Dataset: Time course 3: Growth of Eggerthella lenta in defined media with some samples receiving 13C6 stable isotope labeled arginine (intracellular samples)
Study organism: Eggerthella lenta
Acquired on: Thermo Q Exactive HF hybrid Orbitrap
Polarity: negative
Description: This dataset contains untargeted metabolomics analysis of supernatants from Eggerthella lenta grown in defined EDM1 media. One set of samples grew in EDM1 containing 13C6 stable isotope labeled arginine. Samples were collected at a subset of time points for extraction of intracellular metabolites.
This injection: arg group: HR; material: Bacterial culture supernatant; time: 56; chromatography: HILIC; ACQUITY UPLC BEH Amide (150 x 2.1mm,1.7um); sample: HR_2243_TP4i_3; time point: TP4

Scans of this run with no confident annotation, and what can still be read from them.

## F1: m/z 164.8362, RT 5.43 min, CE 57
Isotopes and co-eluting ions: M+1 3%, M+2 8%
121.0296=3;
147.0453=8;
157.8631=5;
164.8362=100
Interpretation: Reads as inorganic or metal-containing ion. This scan alone may not settle the call.

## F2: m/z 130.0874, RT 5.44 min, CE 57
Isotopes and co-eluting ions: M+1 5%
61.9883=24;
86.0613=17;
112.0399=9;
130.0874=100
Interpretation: Ion formula C6H12NO2-; adduct and structure open.

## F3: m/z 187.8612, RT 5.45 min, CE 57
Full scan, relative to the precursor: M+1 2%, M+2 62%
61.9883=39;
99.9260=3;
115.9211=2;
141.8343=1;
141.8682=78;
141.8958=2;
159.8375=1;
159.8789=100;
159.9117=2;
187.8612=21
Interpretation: Reads as inorganic or metal-containing ion.

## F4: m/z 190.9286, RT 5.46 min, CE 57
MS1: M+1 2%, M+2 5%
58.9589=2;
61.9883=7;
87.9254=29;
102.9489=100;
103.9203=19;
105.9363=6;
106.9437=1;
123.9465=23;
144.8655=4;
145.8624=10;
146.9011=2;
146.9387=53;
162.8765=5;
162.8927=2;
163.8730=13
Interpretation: Reads as inorganic or metal-containing ion.

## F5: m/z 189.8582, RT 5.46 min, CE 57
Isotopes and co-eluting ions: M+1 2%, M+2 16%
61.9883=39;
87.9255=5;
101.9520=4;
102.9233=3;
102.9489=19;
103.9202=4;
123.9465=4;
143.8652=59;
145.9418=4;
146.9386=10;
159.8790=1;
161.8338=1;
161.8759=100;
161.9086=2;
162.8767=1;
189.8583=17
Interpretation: Reads as inorganic or metal-containing ion.

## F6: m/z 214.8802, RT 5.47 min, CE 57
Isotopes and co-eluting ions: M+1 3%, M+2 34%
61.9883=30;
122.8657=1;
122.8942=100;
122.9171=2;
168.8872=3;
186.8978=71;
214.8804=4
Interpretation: Reads as inorganic or metal-containing ion.

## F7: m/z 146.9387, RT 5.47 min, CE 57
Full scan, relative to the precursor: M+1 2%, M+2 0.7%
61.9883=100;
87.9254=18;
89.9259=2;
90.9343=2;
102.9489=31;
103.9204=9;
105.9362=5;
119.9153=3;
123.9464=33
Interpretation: Reads as inorganic or metal-containing ion.

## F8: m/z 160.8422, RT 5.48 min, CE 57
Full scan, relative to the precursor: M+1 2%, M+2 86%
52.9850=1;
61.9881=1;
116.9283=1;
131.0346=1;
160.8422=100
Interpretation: Reads as inorganic or metal-containing ion. This scan alone may not settle the call.
